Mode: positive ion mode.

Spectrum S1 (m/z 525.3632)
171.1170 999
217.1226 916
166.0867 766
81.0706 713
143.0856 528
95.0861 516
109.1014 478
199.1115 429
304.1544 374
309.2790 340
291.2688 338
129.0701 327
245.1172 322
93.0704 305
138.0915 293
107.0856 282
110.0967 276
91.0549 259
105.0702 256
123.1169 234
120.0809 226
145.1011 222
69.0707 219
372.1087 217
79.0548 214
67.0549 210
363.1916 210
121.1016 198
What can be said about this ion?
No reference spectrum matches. Formula: undetermined. Fragments with one fitting formula: 171.1170 C13H15+, 166.0867 C9H12NO2+, 145.1011 C11H13+, 143.0856 C11H11+, 138.0915 C8H12NO+, 129.0701 C10H9+, 123.1169 C9H15+, 121.1016 C9H13+, 120.0809 C8H10N+, 110.0967 C7H12N+, 109.1014 C8H13+, 107.0856 C8H11+, 105.0702 C8H9+, 95.0861 C7H11+, 93.0704 C7H9+, 91.0549 C7H7+, 79.0548 C6H7+. Possible markers: 120.0809 (phenylalanine immonium), 91.0549 (benzyl or tropylium). CE 27.5.

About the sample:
Species named by the depositors: Taraxacum mongolicum
Acquired on: Q Exactive
Dataset: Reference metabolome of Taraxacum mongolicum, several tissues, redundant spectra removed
